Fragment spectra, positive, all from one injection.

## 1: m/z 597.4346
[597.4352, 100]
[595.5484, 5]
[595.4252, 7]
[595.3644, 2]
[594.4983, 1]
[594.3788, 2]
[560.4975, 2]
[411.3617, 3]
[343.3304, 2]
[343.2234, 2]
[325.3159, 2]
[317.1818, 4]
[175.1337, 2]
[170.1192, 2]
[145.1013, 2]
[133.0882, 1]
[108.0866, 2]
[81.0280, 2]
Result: Low-mass fragments fit 145.1013 C11H13+. No formula scored well. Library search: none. tR 8.5 min.

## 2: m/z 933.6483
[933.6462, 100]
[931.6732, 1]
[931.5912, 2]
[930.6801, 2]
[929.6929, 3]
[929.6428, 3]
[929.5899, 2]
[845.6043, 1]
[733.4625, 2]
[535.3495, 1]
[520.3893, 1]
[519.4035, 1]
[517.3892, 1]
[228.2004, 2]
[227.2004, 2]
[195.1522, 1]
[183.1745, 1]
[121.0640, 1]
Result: Best ion formula, uncertain: C48H94NaO15+. This ion alone may not settle the call. tR 8.6 min.

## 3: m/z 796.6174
[793.6161, 9]
[793.5607, 18]
[793.2051, 4]
[661.4594, 4]
[641.4306, 4]
[603.5129, 4]
[602.3676, 4]
[601.3931, 9]
[545.3607, 5]
[464.0858, 5]
[363.1373, 5]
[342.2199, 4]
[331.1782, 6]
[271.2187, 5]
[261.1526, 4]
[228.2015, 24]
[227.1997, 100] C14H27O2+
[132.1096, 4]
Result: Tentatively CCCCCCCCCCCC(=O)OCCOCCOCCOCCOCCOCCOCCOCCOCCOC(=O)CCCCCCCCCCC or a related isomer (C42H82O12, [M+NH4]+). A better scan would help confirm this. (p = 0.60). tR 8.8 min.
Chance of each structure for C42H82O12 [M+NH4]+: 0.60 CCCCCCCCCCCC(=O)OCCOCCOCCOCCOCCOCCOCCOCCOCCOC(=O)CCCCCCCCCCC | 0.40 other

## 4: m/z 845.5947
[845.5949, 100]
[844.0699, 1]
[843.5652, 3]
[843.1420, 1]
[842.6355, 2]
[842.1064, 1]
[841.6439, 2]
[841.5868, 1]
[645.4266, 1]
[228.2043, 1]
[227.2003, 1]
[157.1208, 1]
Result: Best ion formula, uncertain: C44H86NaO13+. A better scan would help confirm this. tR 8.7 min.

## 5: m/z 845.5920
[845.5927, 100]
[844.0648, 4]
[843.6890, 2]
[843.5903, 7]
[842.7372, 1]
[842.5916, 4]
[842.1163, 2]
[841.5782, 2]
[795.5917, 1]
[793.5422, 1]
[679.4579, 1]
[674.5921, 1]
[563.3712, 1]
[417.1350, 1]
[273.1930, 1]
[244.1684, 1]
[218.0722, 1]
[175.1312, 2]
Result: Best ion formula, uncertain: C44H86NaO13+. A better scan would help confirm this. tR 8.7 min.

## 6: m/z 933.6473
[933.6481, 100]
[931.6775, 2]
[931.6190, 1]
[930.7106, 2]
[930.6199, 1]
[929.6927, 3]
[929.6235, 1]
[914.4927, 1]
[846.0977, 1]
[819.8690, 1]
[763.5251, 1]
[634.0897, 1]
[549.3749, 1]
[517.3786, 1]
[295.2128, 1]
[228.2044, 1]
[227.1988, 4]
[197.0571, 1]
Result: Best ion formula, uncertain: C48H94NaO15+. This ion alone may not settle the call. tR 8.6 min.

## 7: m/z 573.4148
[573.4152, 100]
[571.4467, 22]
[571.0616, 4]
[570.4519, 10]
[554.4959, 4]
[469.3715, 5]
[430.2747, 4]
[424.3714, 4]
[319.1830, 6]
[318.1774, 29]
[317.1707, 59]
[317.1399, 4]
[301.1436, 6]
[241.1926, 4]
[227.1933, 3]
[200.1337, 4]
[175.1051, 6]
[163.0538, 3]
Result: Best ion formula, uncertain: C35H57O6+. tR 8.5 min.

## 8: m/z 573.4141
[573.4114, 100] C33H58NaO6+ precursor
[571.4552, 45]
[571.4030, 20]
[570.4384, 12]
[439.7831, 4]
[429.3741, 6] C29H49O2+ (loss of C4H9NaO4)
[411.3633, 10] C29H47O+ (loss of C4H11NaO5)
[408.0591, 4]
[319.2303, 4]
[319.1830, 20]
[318.1808, 18] C17H27NaO4+•
[317.1719, 75] C17H26NaO4+
[315.1630, 5]
[291.1894, 5]
[227.2008, 12] C14H27O2+
[199.1405, 7]
[145.1029, 5]
[129.0443, 4]
Result: Best ion formula, uncertain: C33H58NaO6+. A better scan would help confirm this. (p = 0.80). tR 8.5 min.

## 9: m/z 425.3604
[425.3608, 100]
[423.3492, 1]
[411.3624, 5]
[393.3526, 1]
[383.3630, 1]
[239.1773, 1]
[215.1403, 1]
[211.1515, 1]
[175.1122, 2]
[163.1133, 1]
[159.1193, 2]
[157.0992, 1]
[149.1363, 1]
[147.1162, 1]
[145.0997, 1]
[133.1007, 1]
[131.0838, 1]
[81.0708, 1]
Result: Composition C24H50NaO4+; not identified further. This ion alone may not settle the call. tR 8.4 min.

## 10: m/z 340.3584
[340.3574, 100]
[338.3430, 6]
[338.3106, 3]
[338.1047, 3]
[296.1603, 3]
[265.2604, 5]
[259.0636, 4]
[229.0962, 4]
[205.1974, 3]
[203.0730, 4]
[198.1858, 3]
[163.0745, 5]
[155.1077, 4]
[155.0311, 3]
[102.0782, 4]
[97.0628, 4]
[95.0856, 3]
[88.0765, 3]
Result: Best ion formula, uncertain: C22H46NO+. A better scan would help confirm this. tR 8.8 min.

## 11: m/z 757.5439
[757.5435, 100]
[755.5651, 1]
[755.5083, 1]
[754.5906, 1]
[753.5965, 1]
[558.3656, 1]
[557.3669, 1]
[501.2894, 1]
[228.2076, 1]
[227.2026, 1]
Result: Best ion formula, uncertain: C40H78NaO11+. This ion alone may not settle the call. tR 8.8 min.

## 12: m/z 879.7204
[877.6481, 14]
[877.5921, 18]
[877.5325, 11]
[877.4106, 7]
[876.6298, 16]
[875.6674, 8]
[875.6095, 23]
[555.4267, 7]
[452.3628, 28] C29H49NaO2+•
[451.3563, 100]
[441.3231, 9]
[414.3952, 7]
[267.1600, 7] C15H23O4+
[262.1311, 6]
[237.1833, 7] C13H26NaO2+
[231.1571, 7]
[198.1400, 7]
[111.1227, 7]
Result: Best ion formula, uncertain: C58H96NaO4+. A better scan would help confirm this. (p = 0.87). tR 8.4 min.

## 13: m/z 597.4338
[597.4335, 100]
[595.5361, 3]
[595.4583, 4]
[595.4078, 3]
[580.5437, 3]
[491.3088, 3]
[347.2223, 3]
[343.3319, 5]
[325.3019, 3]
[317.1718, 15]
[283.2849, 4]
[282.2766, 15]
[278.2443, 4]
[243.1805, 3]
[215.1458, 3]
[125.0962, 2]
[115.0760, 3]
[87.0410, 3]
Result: Low-mass fragments fit 125.0962 C8H13O+, 115.0760 C6H11O2+. No formula scored well. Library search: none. tR 8.6 min.

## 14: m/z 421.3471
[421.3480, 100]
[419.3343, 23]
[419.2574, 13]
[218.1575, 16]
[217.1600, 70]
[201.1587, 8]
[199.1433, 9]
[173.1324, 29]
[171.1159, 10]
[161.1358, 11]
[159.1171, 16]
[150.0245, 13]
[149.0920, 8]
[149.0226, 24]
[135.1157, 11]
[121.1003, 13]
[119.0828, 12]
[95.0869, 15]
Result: Best ion formula, uncertain: C30H45O+. A better scan would help confirm this. tR 8.5 min.

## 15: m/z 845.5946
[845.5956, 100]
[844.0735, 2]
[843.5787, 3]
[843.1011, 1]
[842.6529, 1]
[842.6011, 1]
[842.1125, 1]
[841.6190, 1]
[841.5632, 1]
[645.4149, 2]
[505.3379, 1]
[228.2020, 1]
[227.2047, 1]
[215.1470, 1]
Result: Best ion formula, uncertain: C44H86NaO13+. A better scan would help confirm this. tR 8.7 min.

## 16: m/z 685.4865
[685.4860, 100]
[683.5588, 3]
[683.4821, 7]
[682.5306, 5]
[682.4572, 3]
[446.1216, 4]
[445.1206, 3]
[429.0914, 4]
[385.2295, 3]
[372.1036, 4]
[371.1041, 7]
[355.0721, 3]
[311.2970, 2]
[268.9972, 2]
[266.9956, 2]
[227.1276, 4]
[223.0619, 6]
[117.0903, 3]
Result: Best ion formula, uncertain: C38H69O10+. A better scan would help confirm this. tR 8.4 min.

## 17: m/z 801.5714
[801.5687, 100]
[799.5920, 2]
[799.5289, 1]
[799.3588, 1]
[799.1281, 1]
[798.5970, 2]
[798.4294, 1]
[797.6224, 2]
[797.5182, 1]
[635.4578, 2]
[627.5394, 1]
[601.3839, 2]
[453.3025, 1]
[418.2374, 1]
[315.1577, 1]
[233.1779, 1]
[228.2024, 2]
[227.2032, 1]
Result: Best ion formula, uncertain: C42H82NaO12+. A better scan would help confirm this. tR 8.7 min.

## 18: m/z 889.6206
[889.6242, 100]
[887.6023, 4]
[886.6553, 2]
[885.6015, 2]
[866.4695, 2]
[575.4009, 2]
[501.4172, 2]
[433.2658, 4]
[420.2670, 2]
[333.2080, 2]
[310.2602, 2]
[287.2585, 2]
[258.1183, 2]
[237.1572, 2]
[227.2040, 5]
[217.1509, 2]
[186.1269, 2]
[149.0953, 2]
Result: Best ion formula, uncertain: C46H90NaO14+. A better scan would help confirm this. tR 8.6 min.

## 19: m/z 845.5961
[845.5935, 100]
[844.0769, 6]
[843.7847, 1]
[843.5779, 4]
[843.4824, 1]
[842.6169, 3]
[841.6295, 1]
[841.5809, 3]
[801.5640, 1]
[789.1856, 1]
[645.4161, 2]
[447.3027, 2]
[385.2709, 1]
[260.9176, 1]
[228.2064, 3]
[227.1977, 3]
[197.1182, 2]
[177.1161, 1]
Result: Best ion formula, uncertain: C44H86NaO13+. A better scan would help confirm this. tR 8.7 min.

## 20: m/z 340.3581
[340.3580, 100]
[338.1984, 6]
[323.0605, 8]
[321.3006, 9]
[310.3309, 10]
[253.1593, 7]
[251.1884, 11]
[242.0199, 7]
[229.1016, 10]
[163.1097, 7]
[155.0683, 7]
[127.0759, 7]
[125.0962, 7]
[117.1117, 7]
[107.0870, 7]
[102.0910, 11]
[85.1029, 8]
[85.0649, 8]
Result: Best ion formula, uncertain: C22H46NO+. A better scan would help confirm this. tR 8.8 min.

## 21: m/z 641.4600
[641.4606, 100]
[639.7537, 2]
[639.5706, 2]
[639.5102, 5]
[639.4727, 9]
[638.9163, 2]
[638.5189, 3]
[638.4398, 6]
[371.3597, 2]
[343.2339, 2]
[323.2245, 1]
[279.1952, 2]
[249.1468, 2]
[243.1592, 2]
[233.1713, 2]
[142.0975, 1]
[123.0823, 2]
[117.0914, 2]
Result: Low-mass fragments fit 142.0975 C6H12N3O+, 117.0914 C6H13O2+. No formula scored well. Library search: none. tR 8.5 min.

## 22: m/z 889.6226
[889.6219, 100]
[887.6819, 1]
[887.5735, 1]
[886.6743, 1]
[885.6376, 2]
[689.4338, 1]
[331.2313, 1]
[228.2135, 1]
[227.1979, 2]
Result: Best ion formula, uncertain: C46H90NaO14+. A better scan would help confirm this. tR 8.7 min.

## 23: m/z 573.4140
[573.4130, 100] C33H58NaO6+ precursor
[571.4547, 15]
[570.5392, 3]
[570.4560, 5]
[490.0090, 3]
[458.2443, 3]
[377.3125, 3]
[323.2611, 3]
[320.1873, 4]
[319.1895, 42]
[318.1759, 22]
[317.1718, 77] C17H26NaO4+
[259.1646, 3]
[219.1269, 3]
[189.0735, 3] C6H14NaO5+
[167.1073, 4] C10H15O2+
[147.1239, 4]
[131.0923, 3]
Result: Best ion formula, uncertain: C33H58NaO6+. A better scan would help confirm this. (p = 0.80). tR 8.6 min.

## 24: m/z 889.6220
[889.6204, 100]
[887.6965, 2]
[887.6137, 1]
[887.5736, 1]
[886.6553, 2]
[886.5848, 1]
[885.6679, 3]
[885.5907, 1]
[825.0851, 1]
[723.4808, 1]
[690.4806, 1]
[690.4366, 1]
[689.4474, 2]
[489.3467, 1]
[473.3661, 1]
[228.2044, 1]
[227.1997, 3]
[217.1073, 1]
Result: Best ion formula, uncertain: C46H90NaO14+. A better scan would help confirm this. tR 8.6 min.

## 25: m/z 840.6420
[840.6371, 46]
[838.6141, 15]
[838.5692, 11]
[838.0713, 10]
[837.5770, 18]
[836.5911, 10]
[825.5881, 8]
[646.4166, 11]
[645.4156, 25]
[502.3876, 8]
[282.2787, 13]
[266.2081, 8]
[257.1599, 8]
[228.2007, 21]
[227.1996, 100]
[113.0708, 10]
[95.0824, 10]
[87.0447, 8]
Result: Best ion formula, uncertain: C44H90NO13+. A better scan would help confirm this. tR 8.7 min.
